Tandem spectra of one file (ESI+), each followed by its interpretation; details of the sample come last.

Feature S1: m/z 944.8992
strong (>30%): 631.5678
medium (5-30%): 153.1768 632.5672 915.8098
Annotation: C61H118NO5+; most likely C61H114O5 as [M+NH4]+. No structure assigned. The spectrum may be mixed. Elutes at 1298 s. Energy setting: 30.

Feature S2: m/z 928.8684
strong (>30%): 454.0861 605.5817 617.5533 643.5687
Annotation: Ion formula probably C60H114NO5+. A better scan would help confirm this. Elutes at 1299 s. Energy setting: 30.

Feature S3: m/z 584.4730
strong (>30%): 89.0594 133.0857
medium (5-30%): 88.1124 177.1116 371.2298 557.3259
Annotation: Assigned ions: 133.0857 C6H13O3+, 89.0594 C4H9O2+. [M+NH4]+ of C30H62O9; a weak lead is CCCCCCCCCCCCCCOCCOCCOCCOCCOCCOCCOCCOCCO or something close to it. Confidence 0.60. Elutes at 1297 s. Energy setting: 30.
Candidates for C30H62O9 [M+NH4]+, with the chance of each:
CCCCCCCCCCCCCCOCCOCCOCCOCCOCCOCCOCCOCCO: 60%
none of these: 40%

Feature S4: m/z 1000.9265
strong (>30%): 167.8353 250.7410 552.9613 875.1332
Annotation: Ion formula probably C64H122NO6+. A better scan would help confirm this. Much of the strong signal is not assigned to this ion. Elutes at 1299 s. Energy setting: 30.

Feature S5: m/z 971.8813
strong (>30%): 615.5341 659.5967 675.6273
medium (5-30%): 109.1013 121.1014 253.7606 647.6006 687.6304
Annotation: Ion formula probably C62H116NO6+. Elutes at 1298 s. Energy setting: 30.

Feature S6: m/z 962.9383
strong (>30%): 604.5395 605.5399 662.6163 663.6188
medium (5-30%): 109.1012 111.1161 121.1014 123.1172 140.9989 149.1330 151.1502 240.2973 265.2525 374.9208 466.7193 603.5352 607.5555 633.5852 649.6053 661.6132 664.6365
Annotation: Low-mass fragments fit 121.1014 C9H13+, 109.1012 C8H13+. Formula: undetermined. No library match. The spectrum may be mixed. Elutes at 1297 s. Energy setting: 30.

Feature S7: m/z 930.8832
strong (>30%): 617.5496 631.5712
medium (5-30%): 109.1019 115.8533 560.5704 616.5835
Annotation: Ion formula probably C60H116NO5+. A better scan would help confirm this. Elutes at 1299 s. Energy setting: 30.

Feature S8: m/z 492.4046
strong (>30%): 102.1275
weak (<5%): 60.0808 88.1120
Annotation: Ion formula probably C30H54NO4+. Confidence 0.68. Elutes at 1297 s. Energy setting: 30.

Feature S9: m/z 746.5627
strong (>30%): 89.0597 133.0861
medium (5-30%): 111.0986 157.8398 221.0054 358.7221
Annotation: Fragment formulas: 133.0861 C6H13O3+, 89.0597 C4H9O2+. Ion formula probably C37H80NO13+. Confidence 0.55. Elutes at 1296 s. Energy setting: 30.
Candidates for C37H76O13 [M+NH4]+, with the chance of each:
CCCCCCCCCCCCCOCCOCCOCCOCCOCCOCCOCCOCCOCCOCCOCCOCCO: 10%
none of these: 90%

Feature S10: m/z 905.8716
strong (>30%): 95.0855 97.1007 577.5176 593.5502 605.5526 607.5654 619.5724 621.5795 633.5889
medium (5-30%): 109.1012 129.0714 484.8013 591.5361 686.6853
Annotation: Ion formula probably C58H114NO5+. What was isolated is the M+1 isotope of that ion. Confidence 0.81. Elutes at 1298 s. Energy setting: 30.

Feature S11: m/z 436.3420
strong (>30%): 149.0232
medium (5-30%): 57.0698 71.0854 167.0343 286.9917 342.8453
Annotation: Peaks explained: 167.0343 C8H7O4+, 149.0232 C8H5O3+, 57.0698 C4H9+. C26H46NO4+; most likely C26H42O4 as [M+NH4]+. No structure assigned. Class: Benzene and substituted derivatives. Confidence 0.92. Elutes at 1298 s. Energy setting: 30.
Candidates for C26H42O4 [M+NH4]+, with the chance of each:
Dinonyl phthalate, CCCCCCCCCOC(=O)c1ccccc1C(=O)OCCCCCCCCC: 11%
Octyl decyl phthalate, CCCCCCCCCCOC(=O)c1ccccc1C(=O)OCCCCCCCC: 5%
1-O-heptyl 2-O-undecyl benzene-1,2-dicarboxylate, CCCCCCCCCCCOC(=O)c1ccccc1C(=O)OCCCCCCC: 4%
bis(2-ethylheptyl) benzene-1,2-dicarboxylate, CCCCCC(CC)COC(=O)c1ccccc1C(=O)OCC(CC)CCCCC: 3%
none of these: 77%

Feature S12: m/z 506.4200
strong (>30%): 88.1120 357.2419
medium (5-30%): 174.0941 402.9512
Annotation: Ion formula probably C31H56NO4+. A better scan would help confirm this. Confidence 0.77. The spectrum may be mixed. Elutes at 1296 s. Energy setting: 30.

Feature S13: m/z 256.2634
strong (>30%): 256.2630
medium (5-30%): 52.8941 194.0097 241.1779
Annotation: Ion formula probably C16H34NO+. A better scan would help confirm this. Elutes at 1299 s. Energy setting: 30.

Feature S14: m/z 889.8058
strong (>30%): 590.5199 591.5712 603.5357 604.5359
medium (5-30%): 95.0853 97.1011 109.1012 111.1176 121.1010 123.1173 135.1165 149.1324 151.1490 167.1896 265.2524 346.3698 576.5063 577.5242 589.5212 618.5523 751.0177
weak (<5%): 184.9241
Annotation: Ion formula probably C56H106NO6+. The spectrum may be mixed. Elutes at 1296 s. Energy setting: 30.

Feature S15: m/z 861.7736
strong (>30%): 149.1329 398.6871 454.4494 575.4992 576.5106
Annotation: Ion formula C54H102NO6+; adduct and structure open. What was isolated is the M+1 isotope of that ion. Elutes at 1298 s. Energy setting: 30.

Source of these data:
Organism or sample type: Caenorhabditis elegans
Acquired on: Thermo Orbitrap ID-X Tribrid
Time: day 1 adult
Material: whole worms (day 1 adults)
Genotype: osm-8(dr170) mutant
Medium: NGM plates with OP50, 51 mM NaCl
Method: positive mode lipidomics, C18
Sample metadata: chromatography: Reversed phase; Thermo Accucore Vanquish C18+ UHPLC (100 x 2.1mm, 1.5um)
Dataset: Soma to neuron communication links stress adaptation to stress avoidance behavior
